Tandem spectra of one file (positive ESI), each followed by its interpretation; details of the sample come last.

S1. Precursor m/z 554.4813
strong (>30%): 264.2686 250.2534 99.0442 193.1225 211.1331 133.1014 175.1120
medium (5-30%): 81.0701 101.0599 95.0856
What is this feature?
Best ion formula, uncertain: C33H64NO5+. A better scan would help confirm this. Confidence 0.62. Observed at 409 s.
Peak assignments: 81.0701: C6H9+ | 95.0856: C7H11+ | 99.0442: C5H7O2+ | 101.0599: C5H9O2+ | 175.1120: C12H15O+ | 193.1225: C12H17O2+ | 211.1331: C12H19O3+ | 250.2534: C17H32N+ | 264.2686: C18H34N+
Structure candidates for C33H63NO5 [M+H]+, most likely first: Topostin B-553, CCCCCCCCCCCCCC(CC(=O)NCC(=O)O)OC(=O)CCCCCCCCCCCC(C)C 0.08 | CC(C)CCCCCCCCCCCC(=O)OC(CCCCCCCCCCC(C)C)CC(=O)NCC(=O)O 0.06 | other 0.86

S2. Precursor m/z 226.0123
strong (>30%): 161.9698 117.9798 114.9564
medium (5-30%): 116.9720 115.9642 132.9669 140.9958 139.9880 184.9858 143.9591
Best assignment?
Likely inorganic or metal-containing ion. Confidence 0.80. Observed at 409 s.

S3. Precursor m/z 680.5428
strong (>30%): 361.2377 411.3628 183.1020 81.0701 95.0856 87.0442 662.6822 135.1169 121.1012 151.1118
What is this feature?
Low-mass fragments fit 151.1118 C10H15O+, 135.1169 C10H15+, 95.0856 C7H11+, 87.0442 C4H7O2+, 81.0701 C6H9+. Tentative formulas, best first: C35H74N3O9+ 0.22; C40H74NO7+ 0.18. Observed at 410 s.

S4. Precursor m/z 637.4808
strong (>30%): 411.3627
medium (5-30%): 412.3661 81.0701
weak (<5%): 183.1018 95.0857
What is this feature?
Low-mass fragments fit 81.0701 C6H9+. Tentative formulas, best first: C36H65N2O7+ 0.13. Observed at 410 s.

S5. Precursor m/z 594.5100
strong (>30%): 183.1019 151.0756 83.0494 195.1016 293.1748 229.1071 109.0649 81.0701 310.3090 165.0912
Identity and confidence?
Tentative formulas, best first: C36H68NO5+ 0.81. Top candidate: [M+NH4]+ of C36H64O5. Under C36H68NO5+: assigned ions: 293.1748 C17H25O4+, 229.1071 C11H17O5+, 195.1016 C11H15O3+, 183.1019 C10H15O3+, 165.0912 C10H13O2+, 151.0756 C9H11O2+, 109.0649 C7H9O+, 83.0494 C5H7O+, 81.0701 C6H9+. Observed at 411 s.

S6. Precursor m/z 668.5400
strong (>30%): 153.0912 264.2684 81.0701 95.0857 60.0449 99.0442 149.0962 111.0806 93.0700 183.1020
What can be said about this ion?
Low-mass fragments fit 149.0962 C10H13O+, 111.0806 C7H11O+, 99.0442 C5H7O2+, 95.0857 C7H11+, 93.0700 C7H9+, 81.0701 C6H9+, 60.0449 C2H6NO+. Observed at 411 s.

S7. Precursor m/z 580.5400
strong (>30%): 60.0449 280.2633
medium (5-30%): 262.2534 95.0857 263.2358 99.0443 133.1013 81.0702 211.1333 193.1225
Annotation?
Low-mass fragments fit 99.0443 C5H7O2+, 95.0857 C7H11+, 81.0702 C6H9+, 60.0449 C2H6NO+. Observed at 411 s.

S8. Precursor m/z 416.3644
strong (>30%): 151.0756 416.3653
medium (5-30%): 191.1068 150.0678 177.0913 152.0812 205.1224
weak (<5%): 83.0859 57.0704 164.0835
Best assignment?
Best ion formula, uncertain: C24H48NO4+. The selected precursor is its M+2 isotope peak. Confidence 0.81. Observed at 412 s.

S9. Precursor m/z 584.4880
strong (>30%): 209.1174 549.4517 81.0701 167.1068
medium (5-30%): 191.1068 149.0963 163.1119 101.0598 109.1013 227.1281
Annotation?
Precursor loses H2O + NH3 to 549.4517. Tentative formulas, best first: C34H66NO6+ 0.85. Top candidate: [M+NH4]+ of C34H62O6. Under C34H66NO6+: fragments: 549.4517 C34H61O5+, 227.1281 C12H19O4+, 209.1174 C12H17O3+, 191.1068 C12H15O2+, 167.1068 C10H15O2+, 163.1119 C11H15O+, 149.0963 C10H13O+, 109.1013 C8H13+, 101.0598 C5H9O2+, 81.0701 C6H9+. Observed at 412 s.

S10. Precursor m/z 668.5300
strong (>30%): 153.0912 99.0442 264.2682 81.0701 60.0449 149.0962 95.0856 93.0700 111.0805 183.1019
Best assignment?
Low-mass fragments fit 149.0962 C10H13O+, 111.0805 C7H11O+, 99.0442 C5H7O2+, 95.0856 C7H11+, 93.0700 C7H9+, 81.0701 C6H9+, 60.0449 C2H6NO+. Tentative formulas, best first: C35H74NO10+ 0.12. Observed at 412 s.

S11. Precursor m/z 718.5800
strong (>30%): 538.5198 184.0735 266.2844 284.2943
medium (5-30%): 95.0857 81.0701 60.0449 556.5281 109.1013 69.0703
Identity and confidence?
Precursor loses C6H10O5 to 556.5281. Low-mass fragments fit 109.1013 C8H13+, 95.0857 C7H11+, 81.0701 C6H9+, 69.0703 C5H9+, 60.0449 C2H6NO+. Observed at 412 s.

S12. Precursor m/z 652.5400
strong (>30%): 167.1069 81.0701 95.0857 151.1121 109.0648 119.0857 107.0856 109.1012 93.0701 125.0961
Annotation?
Low-mass fragments fit 151.1121 C10H15O+, 119.0857 C9H11+, 109.1012 C8H13+, 109.0648 C7H9O+, 107.0856 C8H11+, 95.0857 C7H11+, 93.0701 C7H9+, 81.0701 C6H9+. Observed at 413 s.

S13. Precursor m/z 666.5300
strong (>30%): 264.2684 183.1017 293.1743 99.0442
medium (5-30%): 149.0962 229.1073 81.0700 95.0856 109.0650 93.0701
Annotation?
Best ion formula, uncertain: C39H72NO7+. A better scan would help confirm this. Confidence 0.88. Observed at 413 s.
Peak assignments: 81.0700: C6H9+ | 93.0701: C7H9+ | 95.0856: C7H11+ | 99.0442: C5H7O2+ | 109.0650: C7H9O+ | 149.0962: C10H13O+ | 183.1017: C10H15O3+ | 229.1073: C11H17O5+ | 264.2684: C18H34N+ | 293.1743: C17H25O4+

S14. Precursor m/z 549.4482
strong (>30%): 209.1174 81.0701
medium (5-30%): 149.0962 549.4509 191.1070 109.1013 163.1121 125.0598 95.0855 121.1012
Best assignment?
Low-mass fragments fit 163.1121 C11H15O+, 149.0962 C10H13O+, 125.0598 C7H9O2+, 109.1013 C8H13+, 95.0855 C7H11+, 81.0701 C6H9+. Tentative formulas, best first: C29H61N2O7+ 0.44. Observed at 413 s.

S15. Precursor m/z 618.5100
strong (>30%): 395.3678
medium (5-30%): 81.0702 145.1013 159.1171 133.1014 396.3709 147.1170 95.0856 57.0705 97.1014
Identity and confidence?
Ion C38H68NO5+, likely [M+NH4]+ of C38H64O5; structure open. Confidence 0.78. Observed at 414 s.
Peak assignments: 57.0705: C4H9+ | 81.0702: C6H9+ | 95.0856: C7H11+ | 97.1014: C7H13+ | 145.1013: C11H13+ | 147.1170: C11H15+ | 159.1171: C12H15+ | 395.3678: C29H47+

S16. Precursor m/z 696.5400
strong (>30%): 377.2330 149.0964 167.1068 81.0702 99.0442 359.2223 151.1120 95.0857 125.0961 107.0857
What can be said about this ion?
Tentative formulas, best first: C40H74NO8+ 0.81. Top candidate: [M+H]+ of C40H73NO8. Under C40H74NO8+: main product ions: 377.2330 C22H33O5+, 359.2223 C22H31O4+, 167.1068 C10H15O2+, 151.1120 C10H15O+, 149.0964 C10H13O+, 107.0857 C8H11+, 99.0442 C5H7O2+, 95.0857 C7H11+, 81.0702 C6H9+. Observed at 414 s.

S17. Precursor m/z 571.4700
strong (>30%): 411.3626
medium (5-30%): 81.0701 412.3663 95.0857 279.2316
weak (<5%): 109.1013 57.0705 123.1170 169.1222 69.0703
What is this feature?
Low-mass fragments fit 95.0857 C7H11+, 81.0701 C6H9+. Tentative formulas, best first: C37H63O4+ 0.21. Observed at 415 s.

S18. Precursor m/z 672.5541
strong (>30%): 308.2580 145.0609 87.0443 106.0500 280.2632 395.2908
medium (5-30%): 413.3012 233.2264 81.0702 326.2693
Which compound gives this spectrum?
Tentatively CC(C)CCCCCCCCCCCC(=O)OC(CCCCCCCCCCCC(C)C)CC(=O)NCC(=O)NC(CO)C(=O)O or a related isomer (C37H70N2O7, [M+NH4]+). Class: Carboxylic acids and derivatives. Confidence 0.52. Observed at 415 s.
Peak assignments: 81.0702: C6H9+ | 87.0443: C4H7O2+ | 106.0500: C3H8NO3+ | 145.0609: C5H9N2O3+ | 233.2264: C17H29+ | 280.2632: C18H34NO+ | 308.2580: C19H34NO2+ | 326.2693: C19H36NO3+ | 413.3012: C22H41N2O5+
Structure candidates for C37H70N2O7 [M+NH4]+, most likely first: CC(C)CCCCCCCCCCCC(=O)OC(CCCCCCCCCCCC(C)C)CC(=O)NCC(=O)NC(CO)C(=O)O 0.20 | other 0.80

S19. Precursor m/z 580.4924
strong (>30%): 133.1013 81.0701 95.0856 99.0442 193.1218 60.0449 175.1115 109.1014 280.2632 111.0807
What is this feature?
Tentative formulas, best first: C35H66NO5+ 0.82. Under C35H66NO5+: fragment formulas: 280.2632 C18H34NO+, 193.1218 C12H17O2+, 175.1115 C12H15O+, 111.0807 C7H11O+, 109.1014 C8H13+, 99.0442 C5H7O2+, 95.0856 C7H11+, 81.0701 C6H9+. Observed at 415 s.

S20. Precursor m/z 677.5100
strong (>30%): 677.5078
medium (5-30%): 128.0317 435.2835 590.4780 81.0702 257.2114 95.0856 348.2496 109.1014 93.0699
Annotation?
Tentatively CC(C)CCCCCCCCCCCC(=O)OC(CCCCCCCCCCCC(C)C)CC(=O)NCC(=O)NC(CO)C(=O)O or a related isomer (C37H70N2O7, [M+Na]+). Confidence 0.50. Observed at 415 s.
Peak assignments: 81.0702: C6H9+ | 93.0699: C7H9+ | 95.0856: C7H11+ | 109.1014: C8H13+ | 128.0317: C3H7NNaO3+ | 257.2114: C15H29O3+ | 435.2835: C22H40N2NaO5+ | 677.5078: C37H70N2NaO7+ (precursor)
Structure candidates for C37H70N2O7 [M+Na]+, most likely first: CC(C)CCCCCCCCCCCC(=O)OC(CCCCCCCCCCCC(C)C)CC(=O)NCC(=O)NC(CO)C(=O)O 0.34 | NAGlySer 15:0/17:0, CCCCCCCCCCCCCCC(=O)OC(CCCCCCCC)CCCCCCCC(=O)NCC(=O)NC(CO)C(=O)O 0.08 | CCCC(C)CCCCCCCCCC(CC(=O)NCC(=O)NC(CO)C(=O)O)OC(=O)CCCCCCCCCCCC(C)C 0.04 | other 0.54

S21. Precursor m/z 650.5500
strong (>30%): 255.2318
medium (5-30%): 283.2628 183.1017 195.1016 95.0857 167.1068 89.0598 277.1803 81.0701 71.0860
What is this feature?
Tentative formulas, best first: C43H72NO3+ 0.70. Under C43H72NO3+: assigned ions: 283.2628 C18H35O2+, 277.1803 C17H25O3+, 255.2318 C16H31O2+, 195.1016 C11H15O3+, 183.1017 C10H15O3+, 167.1068 C10H15O2+, 95.0857 C7H11+, 81.0701 C6H9+, 71.0860 C5H11+. Observed at 416 s.

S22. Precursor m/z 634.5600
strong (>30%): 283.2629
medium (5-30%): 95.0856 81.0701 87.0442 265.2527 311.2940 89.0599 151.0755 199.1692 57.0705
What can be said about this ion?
Low-mass fragments fit 95.0856 C7H11+, 89.0599 C4H9O2+, 87.0442 C4H7O2+, 81.0701 C6H9+, 57.0705 C4H9+. Tentative formulas, best first: C36H76NO7+ 0.31. Observed at 416 s.

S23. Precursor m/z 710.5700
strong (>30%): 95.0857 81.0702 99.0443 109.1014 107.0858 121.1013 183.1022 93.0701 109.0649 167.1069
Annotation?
Low-mass fragments fit 109.1014 C8H13+, 109.0649 C7H9O+, 107.0858 C8H11+, 99.0443 C5H7O2+, 95.0857 C7H11+, 93.0701 C7H9+, 81.0702 C6H9+. Tentative formulas, best first: C45H76NO5+ 0.32. Observed at 417 s.

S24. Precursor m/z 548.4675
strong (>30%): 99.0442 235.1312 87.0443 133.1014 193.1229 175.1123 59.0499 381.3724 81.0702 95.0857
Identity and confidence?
Low-mass fragments fit 99.0442 C5H7O2+, 95.0857 C7H11+, 87.0443 C4H7O2+, 81.0702 C6H9+, 59.0499 C3H7O+. Observed at 417 s.

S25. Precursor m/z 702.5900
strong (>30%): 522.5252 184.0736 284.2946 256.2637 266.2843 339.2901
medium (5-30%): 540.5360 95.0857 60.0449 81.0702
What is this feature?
Precursor loses C6H10O5 to 540.5360, C6H12O6 to 522.5252. Low-mass fragments fit 95.0857 C7H11+, 81.0702 C6H9+, 60.0449 C2H6NO+. Observed at 418 s.

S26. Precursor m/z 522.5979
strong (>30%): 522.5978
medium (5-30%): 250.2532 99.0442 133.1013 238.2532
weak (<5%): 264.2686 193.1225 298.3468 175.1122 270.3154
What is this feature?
Best ion formula, uncertain: C36H76N+. A better scan would help confirm this. Observed at 419 s.

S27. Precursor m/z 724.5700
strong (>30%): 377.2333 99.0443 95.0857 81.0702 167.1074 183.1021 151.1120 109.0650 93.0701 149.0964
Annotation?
Low-mass fragments fit 167.1074 C10H15O2+, 151.1120 C10H15O+, 149.0964 C10H13O+, 109.0650 C7H9O+, 99.0443 C5H7O2+, 95.0857 C7H11+, 93.0701 C7H9+, 81.0702 C6H9+. Tentative formulas, best first: C42H78NO8+ 0.38. Observed at 421 s.

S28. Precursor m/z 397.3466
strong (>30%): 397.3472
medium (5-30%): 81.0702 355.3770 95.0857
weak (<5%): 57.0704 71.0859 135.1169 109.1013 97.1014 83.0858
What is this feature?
Ion C28H45O+, likely [M+H]+ of C28H44O; structure open. Class: Steroids and steroid derivatives. Confidence 0.76. Observed at 421 s.
Peak assignments: 57.0704: C4H9+ | 71.0859: C5H11+ | 81.0702: C6H9+ | 83.0858: C6H11+ | 95.0857: C7H11+ | 97.1014: C7H13+ | 109.1013: C8H13+ | 135.1169: C10H15+ | 397.3472: C28H45O+ (precursor)
Structure candidates for C28H44O [M+H]+, most likely first: campesta-3,5-dien-7-one, CC(C)C(C)CCC(C)C1CCC2C3C(=O)C=C4C=CCCC4(C)C3CCC12C 0.10 | other 0.90

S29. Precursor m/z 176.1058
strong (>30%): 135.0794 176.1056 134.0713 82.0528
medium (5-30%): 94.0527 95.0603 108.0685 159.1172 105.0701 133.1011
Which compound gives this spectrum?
Low-mass fragments fit 134.0713 C7H8N3+, 105.0701 C8H9+. Observed at 421 s.

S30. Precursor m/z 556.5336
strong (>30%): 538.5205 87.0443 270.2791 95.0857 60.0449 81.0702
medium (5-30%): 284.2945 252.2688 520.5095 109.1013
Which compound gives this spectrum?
Ion C34H70NO4+, likely [M+H]+ of C34H69NO4; structure open. Confidence 0.98. Observed at 423 s.
Peak assignments: 60.0449: C2H6NO+ | 81.0702: C6H9+ | 87.0443: C4H7O2+ | 95.0857: C7H11+ | 109.1013: C8H13+ | 252.2688: C17H34N+ | 270.2791: C17H36NO+ | 284.2945: C18H38NO+ | 520.5095: C34H66NO2+ | 538.5205: C34H68NO3+

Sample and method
Sample origin: Homo sapiens
Acquired on: Q Exactive
Preparation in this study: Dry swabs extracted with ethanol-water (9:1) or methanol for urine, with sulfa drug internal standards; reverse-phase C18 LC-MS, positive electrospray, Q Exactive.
Run details: method: C18 positive ESI, Q Exactive; clinical group: healthy; extract: ethanol-water (9:1); material: vagina
Project: Amerindians UrbanizationGradient
Keywords: feces, urine, skin, urban
